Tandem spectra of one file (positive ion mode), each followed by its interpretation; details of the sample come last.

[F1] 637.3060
picco 105.0715: 3 / picco 141.0712: 6 / picco 147.1121: 6 / picco 151.0143: 5 / picco 160.1175: 3 / picco 175.0153: 5 <C6H8O4P+> / picco 186.9906: 3 / picco 211.8656: 3 / picco 225.0790: 3 / picco 239.0504: 5 / picco 255.1732: 3 <C18H23O+> / picco 337.0227: 31 <C11H15O8P2+> / picco 338.0301: 7 <C11H16O8P2+•> / picco 339.0268: 4 / picco 339.2967: 7 / picco 346.1461: 3 / picco 376.2687: 3 / picco 393.0868: 12 <C15H23O8P2+> / picco 448.2829: 3 / picco 469.1209: 3 / picco 525.1865: 8 / picco 526.1912: 3 / picco 558.8184: 3 / picco 581.1836: 8 / picco 581.2433: 63 <C29H43O8P2+ (loss of C4H8)> / picco 582.2544: 24 / picco 583.2568: 6 / picco 637.3065: 100 <precursor>
-> Tentatively CC(C)(C)c1ccc(OP2(=O)OCC3(CO2)COP(=O)(Oc2ccc(C(C)(C)C)cc2C(C)(C)C)OC3)c(C(C)(C)C)c1 (C33H50O8P2, [M+H]+). A better scan would help confirm this. Observed at 425 s.
Possible structures for C33H50O8P2 [M+H]+ (probability): CC(C)(C)c1ccc(OP2(=O)OCC3(CO2)COP(=O)(Oc2ccc(C(C)(C)C)cc2C(C)(C)C)OC3)c(C(C)(C)C)c1 (60%); something else (40%)

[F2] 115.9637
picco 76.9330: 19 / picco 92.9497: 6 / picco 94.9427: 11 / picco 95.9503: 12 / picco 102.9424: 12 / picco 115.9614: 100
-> Reads as inorganic or metal-containing ion. Observed at 421 s.

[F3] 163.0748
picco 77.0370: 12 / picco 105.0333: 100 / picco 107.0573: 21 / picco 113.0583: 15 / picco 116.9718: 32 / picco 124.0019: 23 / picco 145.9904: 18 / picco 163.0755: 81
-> Tentative composition C10H11O2+. A better scan would help confirm this. Observed at 416 s.

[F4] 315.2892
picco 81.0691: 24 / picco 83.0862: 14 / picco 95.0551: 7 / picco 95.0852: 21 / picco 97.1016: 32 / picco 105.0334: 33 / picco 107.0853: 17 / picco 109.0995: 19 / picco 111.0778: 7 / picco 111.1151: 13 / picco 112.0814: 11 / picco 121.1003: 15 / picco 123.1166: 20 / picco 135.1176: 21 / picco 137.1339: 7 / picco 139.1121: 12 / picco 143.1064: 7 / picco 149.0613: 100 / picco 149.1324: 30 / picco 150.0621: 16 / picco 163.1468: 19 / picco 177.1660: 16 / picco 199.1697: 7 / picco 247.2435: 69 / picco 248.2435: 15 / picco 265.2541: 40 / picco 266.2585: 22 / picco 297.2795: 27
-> Composition C19H39O3+; not identified further. This ion alone may not settle the call. Observed at 413 s.

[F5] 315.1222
picco 81.0687: 13 / picco 83.0857: 9 <C6H11+> / picco 95.0208: 5 / picco 95.0846: 13 <C7H11+> / picco 96.0892: 7 / picco 97.1010: 7 <C7H13+> / picco 105.0332: 28 <C7H5O+ benzoyl> / picco 109.1020: 5 <C8H13+> / picco 125.0980: 16 / picco 127.1142: 8 / picco 130.0385: 4 / picco 132.9854: 4 / picco 135.1187: 10 / picco 146.1034: 4 / picco 149.0589: 100 <C9H9O2+ (loss of C9H10O3)> / picco 149.1351: 4 / picco 150.0635: 19 / picco 178.1635: 5 / picco 185.1615: 5 / picco 191.1778: 8 / picco 195.1163: 5 <C15H15+ (loss of C3H4O5)> / picco 195.1764: 5 / picco 227.1041: 5 / picco 247.2418: 33 / picco 248.2382: 7 / picco 265.2534: 9 / picco 266.2616: 7 / picco 297.2779: 6
-> Likely Diethylene glycol dibenzoate, O=C(OCCOCCOC(=O)c1ccccc1)c1ccccc1 (C18H18O5, [M+H]+). A better scan would help confirm this. Observed at 415 s.
Possible structures for C18H18O5 [M+H]+ (probability): Diethylene glycol dibenzoate, O=C(OCCOCCOC(=O)c1ccccc1)c1ccccc1 (73%); something else (27%)

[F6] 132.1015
picco 79.9962: 11 / picco 86.0963: 100 <C5H12N+ (loss of CH2O2)> / picco 87.0993: 13 / picco 90.0578: 7 / picco 90.9033: 6 / picco 92.8987: 4 / picco 92.9436: 6 / picco 97.0093: 7 / picco 98.9964: 7 / picco 106.0138: 10 / picco 108.0396: 7 / picco 115.9631: 12 / picco 121.9538: 5 / picco 126.9690: 9 / picco 132.1015: 27 <precursor>
-> Likely formula C6H13NO2 ([M+H]+, ion C6H14NO2+). Class: Carboxylic acids and derivatives. A better scan would help confirm this. Observed at 424 s.
Possible structures for C6H13NO2 [M+H]+ (probability): Isoleucine, CCC(C)C(N)C(=O)O (9%); Leucine, CC(C)CC(N)C(=O)O (3%); something else (88%)

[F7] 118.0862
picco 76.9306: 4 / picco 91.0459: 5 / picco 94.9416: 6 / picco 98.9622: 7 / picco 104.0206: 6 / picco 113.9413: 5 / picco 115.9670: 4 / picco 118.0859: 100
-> Tentative composition C5H12NO2+. Observed at 418 s.

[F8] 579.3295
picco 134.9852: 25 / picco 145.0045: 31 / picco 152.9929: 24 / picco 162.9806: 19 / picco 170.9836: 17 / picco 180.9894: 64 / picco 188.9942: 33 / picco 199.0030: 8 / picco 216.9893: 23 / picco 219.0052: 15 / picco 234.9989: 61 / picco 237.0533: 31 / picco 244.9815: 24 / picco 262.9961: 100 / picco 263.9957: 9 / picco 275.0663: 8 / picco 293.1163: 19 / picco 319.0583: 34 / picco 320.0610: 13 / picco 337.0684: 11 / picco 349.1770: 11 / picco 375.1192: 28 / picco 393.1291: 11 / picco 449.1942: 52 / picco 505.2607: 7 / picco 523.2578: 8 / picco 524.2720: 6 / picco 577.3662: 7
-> Tentative composition C28H52O10P+. Observed at 420 s.

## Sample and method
Species: Homo sapiens
Instrument: maXis
Study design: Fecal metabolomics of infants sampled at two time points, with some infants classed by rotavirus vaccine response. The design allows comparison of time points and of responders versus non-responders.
Material: stool
Recent antibiotic use: <1 month
Extract: ethanol extraction
Study: CMI - UVA Fecal Metabolomics 10.11.2018
Keywords: CMI, GNPS, Fecal, Metabolomics
